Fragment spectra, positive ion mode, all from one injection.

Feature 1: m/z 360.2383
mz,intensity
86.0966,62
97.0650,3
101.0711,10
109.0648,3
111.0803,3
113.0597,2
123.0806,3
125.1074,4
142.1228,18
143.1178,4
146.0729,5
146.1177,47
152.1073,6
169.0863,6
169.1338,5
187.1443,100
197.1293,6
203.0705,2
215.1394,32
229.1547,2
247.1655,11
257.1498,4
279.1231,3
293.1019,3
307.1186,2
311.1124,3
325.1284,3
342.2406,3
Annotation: Ion formula C18H34NO6+; adduct and structure open. This scan alone may not settle the call. Much of the strong signal is not assigned to this ion. RT = 5.0 min

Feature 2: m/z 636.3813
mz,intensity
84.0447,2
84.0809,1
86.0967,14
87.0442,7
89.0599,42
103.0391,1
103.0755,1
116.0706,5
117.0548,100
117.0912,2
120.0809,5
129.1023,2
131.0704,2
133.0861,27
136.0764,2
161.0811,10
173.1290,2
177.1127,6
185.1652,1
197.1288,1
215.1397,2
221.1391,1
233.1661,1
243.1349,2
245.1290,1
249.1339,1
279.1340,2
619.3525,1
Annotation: Likely COC(=O)COCCOCCOCCOCCOCCOCCOCCOCCOCCOCCOCCOCCO (C27H54O15, [M+NH4]+). Class: Carboxylic acids and derivatives. Confidence 0.72. RT = 5.1 min.
Fragment ions: m/z 87.0442 C4H7O2+; m/z 89.0599 C4H9O2+ from *CCOCCO; m/z 117.0548 C5H9O3+; m/z 161.0811 C7H13O4+; m/z 177.1127 C8H17O4+ from *CCOCCOCCOCCO
Chance of each structure for C27H54O15 [M+NH4]+: COC(=O)COCCOCCOCCOCCOCCOCCOCCOCCOCCOCCOCCOCCO 0.72; O=C(O)CCOCCOCCOCCOCCOCCOCCOCCOCCOCCOCCOCCOCCO 0.06; none of these 0.22

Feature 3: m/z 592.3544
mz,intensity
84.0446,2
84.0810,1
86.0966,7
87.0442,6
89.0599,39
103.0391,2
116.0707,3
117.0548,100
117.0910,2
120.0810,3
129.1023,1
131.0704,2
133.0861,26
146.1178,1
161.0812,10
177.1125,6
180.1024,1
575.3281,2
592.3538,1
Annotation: Likely COC(=O)COCCOCCOCCOCCOCCOCCOCCOCCOCCOCCOCCO (C25H50O14, [M+NH4]+). Class: Carboxylic acids and derivatives. Confidence 0.74. RT = 4.9 min.
Fragment ions: m/z 87.0442 C4H7O2+; m/z 89.0599 C4H9O2+ from *CCOCCO; m/z 117.0548 C5H9O3+; m/z 161.0812 C7H13O4+; m/z 177.1125 C8H17O4+ from *CCOCCOCCOCCO; m/z 592.3538 precursor
Chance of each structure for C25H50O14 [M+NH4]+: COC(=O)COCCOCCOCCOCCOCCOCCOCCOCCOCCOCCOCCO 0.74; none of these 0.26

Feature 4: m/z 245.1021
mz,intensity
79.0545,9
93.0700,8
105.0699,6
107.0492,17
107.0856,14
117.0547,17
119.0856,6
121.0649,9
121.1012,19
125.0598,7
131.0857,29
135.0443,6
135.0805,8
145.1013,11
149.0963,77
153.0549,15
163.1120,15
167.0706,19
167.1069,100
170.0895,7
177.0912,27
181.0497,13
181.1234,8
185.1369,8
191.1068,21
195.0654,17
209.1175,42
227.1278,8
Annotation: C11H17O6+; most likely C11H16O6 as [M+H]+. No structure assigned. Confidence 0.86. RT = 5.0 min.
Fragment ions: m/z 79.0545 C6H7+; m/z 93.0700 C7H9+; m/z 105.0699 C8H9+; m/z 107.0492 C7H7O+; m/z 107.0856 C8H11+; m/z 117.0547 C5H9O3+; m/z 119.0856 C9H11+; m/z 121.0649 C8H9O+; m/z 125.0598 C7H9O2+; m/z 135.0443 C8H7O2+; m/z 135.0805 C9H11O+; m/z 149.0963 C10H13O+; m/z 153.0549 C8H9O3+; m/z 167.0706 C9H11O3+; m/z 167.1069 C10H15O2+; m/z 181.0497 C9H9O4+; m/z 195.0654 C10H11O4+

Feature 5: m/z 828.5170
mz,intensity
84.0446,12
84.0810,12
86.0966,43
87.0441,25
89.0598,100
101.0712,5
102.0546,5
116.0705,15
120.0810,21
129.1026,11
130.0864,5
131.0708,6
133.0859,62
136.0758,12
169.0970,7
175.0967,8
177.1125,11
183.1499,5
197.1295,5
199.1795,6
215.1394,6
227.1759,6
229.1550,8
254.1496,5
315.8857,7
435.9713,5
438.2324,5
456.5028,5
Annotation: Ion formula probably C36H78NO19+. Class: Organooxygen compounds. This scan alone may not settle the call. Confidence 0.80. RT = 5.1 min.
Fragment ions: m/z 87.0441 C4H7O2+; m/z 89.0598 C4H9O2+; m/z 131.0708 C6H11O3+; m/z 175.0967 C8H15O4+; m/z 177.1125 C8H17O4+

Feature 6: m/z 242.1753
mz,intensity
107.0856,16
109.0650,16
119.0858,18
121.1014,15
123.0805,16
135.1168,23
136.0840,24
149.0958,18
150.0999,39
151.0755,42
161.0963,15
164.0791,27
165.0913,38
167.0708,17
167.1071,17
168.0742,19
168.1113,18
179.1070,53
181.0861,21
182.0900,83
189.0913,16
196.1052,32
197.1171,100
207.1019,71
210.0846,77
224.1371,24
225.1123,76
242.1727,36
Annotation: Ion formula probably C13H24NO3+. Much of the strong signal is not assigned to this ion. RT = 4.9 min

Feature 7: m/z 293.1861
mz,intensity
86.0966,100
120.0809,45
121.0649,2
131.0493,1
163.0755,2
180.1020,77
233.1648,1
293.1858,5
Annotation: [M+H]+ of C16H24N2O3; probably COC(=O)C(Cc1ccccc1)NC(=O)C(N)CC(C)C or a near isomer. Class: Carboxylic acids and derivatives. Confidence 0.70. RT = 4.9 min.
Fragment ions: m/z 86.0966 C5H12N+; m/z 120.0809 C8H10N+; m/z 180.1020 C10H14NO2+; m/z 293.1858 precursor
Chance of each structure for C16H24N2O3 [M+H]+: COC(=O)C(Cc1ccccc1)NC(=O)C(N)CC(C)C 0.70; none of these 0.30

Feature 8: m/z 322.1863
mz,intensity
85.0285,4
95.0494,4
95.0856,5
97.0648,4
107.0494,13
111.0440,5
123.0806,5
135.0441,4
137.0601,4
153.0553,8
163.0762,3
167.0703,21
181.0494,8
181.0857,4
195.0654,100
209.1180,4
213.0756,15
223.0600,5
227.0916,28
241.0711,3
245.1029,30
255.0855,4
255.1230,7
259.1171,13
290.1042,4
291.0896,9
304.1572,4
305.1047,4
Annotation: By mass alone: 107.0494 C7H7O+, 95.0856 C7H11+. No formula scored well. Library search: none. RT = 5.0 min

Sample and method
Sample origin: Pseudo-nitzschia cuspidata
Mass spectrometer: Q Exactive
Study design: Cultures of the diatom Pseudo-nitzschia cuspidata treated with jasmonic acid were analysed by LC-MS on a Q Exactive, alongside domoic acid and related standards, blanks and QC runs.
Method: Q Exactive
Treatment: jasmonic acid
Data set: 220420 PcuspJA EnvMetabOrbi
Tags: Ocean
